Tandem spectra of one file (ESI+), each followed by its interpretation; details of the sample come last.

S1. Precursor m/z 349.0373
81.0701 14 C6H9+
83.0859 6 C6H11+
91.8916 5
93.0700 8 C7H9+
95.0856 12 C7H11+
105.0701 7 C8H9+
107.0854 8 C8H11+
109.1014 7 C8H13+
121.1013 8 C9H13+
123.1169 10
125.0967 5 C8H13O+
133.1014 9 C10H13+
135.0808 5 C9H11O+
135.1172 8
137.0959 6 C9H13O+
141.1280 6
147.1169 8
148.0759 100 C9H10NO+
149.1329 4
159.1164 6
161.1322 7
174.0551 4 C10H8NO2+
175.1119 5
179.1441 5
224.0911 20
231.1502 7
243.1734 5
259.2043 6
273.1605 48
277.2181 26
285.1850 10
289.1544 17
295.2273 17
308.0602 6
331.1901 12
349.0385 18 C12H14KN4O4S+ (precursor)
Assignment: Likely Sulfadimethoxine, COc1cc(NS(=O)(=O)c2ccc(N)cc2)nc(OC)n1 (C12H14N4O4S, [M+K]+). Another ion of the same compound would help confirm this. Estimated probability 0.72. It comes off at 3.1 min.

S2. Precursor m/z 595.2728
85.0651 4 C5H9O+
107.0856 2
108.0114 2
119.0867 1
121.1010 2
122.0713 3
123.0805 2
126.0221 85 C2H8NO3S+
133.1010 1
135.1164 1
147.1169 1
157.8866 1
159.1166 2
173.1321 2
177.1277 2
185.1334 1
193.8927 1
203.1430 1
208.0643 3
211.1488 1
213.1641 2
227.1794 3
229.1587 1
231.1737 1
243.1740 1
245.1913 1
267.1755 1
269.1909 1
301.1086 1
319.2423 2
337.2534 15
355.2639 24 C24H35O2+
462.2664 3
480.2785 100
577.3353 1
Assignment: Likely formula C26H43NO9S2 ([M+NH4]+, ion C26H47N2O9S2+). Estimated probability 0.94. It comes off at 3.1 min.
Possible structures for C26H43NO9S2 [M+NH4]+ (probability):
CC(CCC(=O)NCCS(=O)(=O)O)C1CCC2C3C(OS(=O)(=O)O)CC4CC(=O)CCC4(C)C3CCC12C (in silico) (0.19)
not listed (0.81)

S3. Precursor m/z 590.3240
84.0811 2
100.0758 1
107.0493 14 C7H7O+
112.1121 4
149.0602 5 C9H9O2+
205.1343 6 C12H17N2O+
206.1179 100 C12H16NO2+
220.1338 10 C13H18NO2+
277.1606 2
277.1915 48 C16H25N2O2+
424.2601 63 C25H34N3O3+
425.2454 8 C25H33N2O4+
442.2708 22 C25H36N3O4+
544.2802 1
590.3233 18 C34H44N3O6+ (precursor)
Assignment: Likely formula C34H43N3O6 ([M+H]+, ion C34H44N3O6+). This scan alone may not settle the call. Estimated probability 0.85. It comes off at 3.1 min.
Possible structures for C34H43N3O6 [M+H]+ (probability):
O=C(CCc1ccc(O)cc1)NCCCCN(CCCNC(=O)CCc1ccc(O)cc1)C(=O)CCc1ccc(O)cc1 (in silico) (0.16)
not listed (0.84)

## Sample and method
Species: Mus musculus
Acquired on: Q Exactive
Preparation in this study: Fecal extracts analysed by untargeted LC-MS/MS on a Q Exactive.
Material: feces
Treatment: BSH active (BSH+)
Medium: normal chow diet
Study: BSH diet mouse fecal QE
Accession: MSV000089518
